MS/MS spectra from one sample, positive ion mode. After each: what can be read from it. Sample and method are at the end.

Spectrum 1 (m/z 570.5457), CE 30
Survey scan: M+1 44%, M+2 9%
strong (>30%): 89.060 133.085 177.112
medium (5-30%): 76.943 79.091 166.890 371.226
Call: Best ion formula, uncertain: C35H72NO4+. A better scan would help confirm this. Estimated probability 0.77. Eluted at 16.6 min.

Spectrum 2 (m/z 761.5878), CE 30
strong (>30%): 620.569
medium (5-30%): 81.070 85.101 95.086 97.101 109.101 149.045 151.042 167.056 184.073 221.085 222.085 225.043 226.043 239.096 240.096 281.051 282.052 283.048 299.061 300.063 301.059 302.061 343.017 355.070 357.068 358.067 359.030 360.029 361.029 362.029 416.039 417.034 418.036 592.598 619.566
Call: Losses from the precursor: C2H8NO4P to 620.569. Fragments with one fitting formula: 167.056 C6H7N4O2+, 149.045 C5H9O5+, 109.101 C8H13+, 97.101 C7H13+, 95.086 C7H11+, 85.101 C6H13+, 81.070 C6H9+. The spectrum may be mixed. Eluted at 16.6 min.

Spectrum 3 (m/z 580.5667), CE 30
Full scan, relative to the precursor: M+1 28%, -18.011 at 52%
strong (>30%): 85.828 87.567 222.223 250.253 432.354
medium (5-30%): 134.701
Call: Best ion formula, uncertain: C37H74NO3+. Eluted at 16.6 min.

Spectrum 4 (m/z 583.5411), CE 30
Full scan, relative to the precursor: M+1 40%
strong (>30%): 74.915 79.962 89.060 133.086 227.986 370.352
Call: Best ion formula, uncertain: C35H71N2O4+. Another ion of the same compound would help confirm this. Eluted at 16.6 min.

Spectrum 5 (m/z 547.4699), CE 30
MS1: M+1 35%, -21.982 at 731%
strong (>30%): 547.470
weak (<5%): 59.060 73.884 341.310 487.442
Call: Composition C33H64NaO4+; not identified further. Another ion of the same compound would help confirm this. Eluted at 16.6 min.

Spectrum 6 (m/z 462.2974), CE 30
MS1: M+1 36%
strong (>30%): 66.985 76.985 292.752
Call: Best ion formula, uncertain: C23H45NO6P+. Another ion of the same compound would help confirm this. Some main peaks are unassigned, so the spectrum may be mixed. Eluted at 16.6 min.

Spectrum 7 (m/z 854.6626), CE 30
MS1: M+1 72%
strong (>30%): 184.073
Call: C49H93NO8P+; most likely C49H92NO8P as [M+H]+. No structure assigned. Class: Glycerophospholipids. Estimated probability 0.72. Eluted at 16.6 min.
Peak formulas, by exact mass: 184.073 C5H15NO4P+

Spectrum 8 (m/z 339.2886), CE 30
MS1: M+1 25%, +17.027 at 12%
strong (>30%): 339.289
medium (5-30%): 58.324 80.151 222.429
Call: Composition C21H39O3+; not identified further. A better scan would help confirm this. Eluted at 16.6 min.

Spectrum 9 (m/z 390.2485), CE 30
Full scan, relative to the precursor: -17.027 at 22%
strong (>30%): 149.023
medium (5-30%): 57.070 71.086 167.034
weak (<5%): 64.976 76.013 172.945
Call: Fragments with one fitting formula: 71.086 C5H11+, 57.070 C4H9+. Eluted at 16.6 min.

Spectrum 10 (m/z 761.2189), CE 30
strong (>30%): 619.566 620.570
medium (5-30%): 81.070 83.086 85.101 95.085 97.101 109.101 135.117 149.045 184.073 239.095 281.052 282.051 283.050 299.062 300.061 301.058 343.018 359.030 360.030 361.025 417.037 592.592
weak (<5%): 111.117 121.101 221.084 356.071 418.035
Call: Fragments with one fitting formula: 135.117 C10H15+, 109.101 C8H13+, 97.101 C7H13+, 95.085 C7H11+, 85.101 C6H13+, 83.086 C6H11+, 81.070 C6H9+. The spectrum may be mixed. Eluted at 16.6 min.

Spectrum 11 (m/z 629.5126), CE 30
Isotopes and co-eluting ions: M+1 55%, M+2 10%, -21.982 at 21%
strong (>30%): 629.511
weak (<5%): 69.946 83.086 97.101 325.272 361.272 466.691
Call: Best ion formula, uncertain: C38H70NaO5+. Another ion of the same compound would help confirm this. Estimated probability 0.75. Eluted at 16.6 min.
Peak formulas, by exact mass: 629.511 precursor | 361.272 C23H37O3+ | 97.101 C7H13+ | 83.086 C6H11+

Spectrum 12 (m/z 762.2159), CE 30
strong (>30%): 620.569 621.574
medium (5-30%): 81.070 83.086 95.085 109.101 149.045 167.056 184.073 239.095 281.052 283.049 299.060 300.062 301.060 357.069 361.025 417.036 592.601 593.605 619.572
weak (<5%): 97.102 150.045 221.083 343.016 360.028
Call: Fragments with one fitting formula: 167.056 C6H7N4O2+, 149.045 C6H5N4O+, 109.101 C8H13+, 95.085 C7H11+, 83.086 C6H11+, 81.070 C6H9+. The spectrum may be mixed. Eluted at 16.7 min.

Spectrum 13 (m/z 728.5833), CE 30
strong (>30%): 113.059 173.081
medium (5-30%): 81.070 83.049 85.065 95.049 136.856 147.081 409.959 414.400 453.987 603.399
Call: Ranked ion formulas (unconfirmed): C45H78NO6+ (score 0.30, explains 65%). Fragments with one fitting formula: 173.081 C8H13O4+, 113.059 C6H9O2+, 95.049 C6H7O+, 85.065 C5H9O+, 83.049 C5H7O+, 81.070 C6H9+. The spectrum may be mixed. Eluted at 16.7 min.

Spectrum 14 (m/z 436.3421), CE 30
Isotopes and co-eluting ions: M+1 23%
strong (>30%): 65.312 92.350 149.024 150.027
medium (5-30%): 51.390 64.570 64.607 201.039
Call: Best ion formula, uncertain: C26H46NO4+. Some main peaks are unassigned, so the spectrum may be mixed. Eluted at 16.7 min.

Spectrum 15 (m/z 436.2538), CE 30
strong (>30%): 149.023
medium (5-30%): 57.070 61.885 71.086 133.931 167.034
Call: Fragments with one fitting formula: 71.086 C5H11+, 57.070 C4H9+. The spectrum may be mixed. Eluted at 16.7 min.

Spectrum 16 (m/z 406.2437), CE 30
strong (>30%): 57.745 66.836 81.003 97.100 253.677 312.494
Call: Best ion formula, uncertain: C19H36NO8+. A better scan would help confirm this. Some main peaks are unassigned, so the spectrum may be mixed. The spectrum may be mixed. Eluted at 16.7 min.

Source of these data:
Species: Caenorhabditis elegans
Mass spectrometer: Thermo Orbitrap ID-X Tribrid
Study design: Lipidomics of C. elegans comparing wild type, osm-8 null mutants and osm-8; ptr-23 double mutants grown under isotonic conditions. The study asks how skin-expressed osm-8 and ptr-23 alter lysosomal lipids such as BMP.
Run details: genotype: wild type; time: day 1 adult; material: whole worms (day 1 adults); method: positive mode lipidomics, C18; medium: NGM plates with OP50, 51 mM NaCl
Study: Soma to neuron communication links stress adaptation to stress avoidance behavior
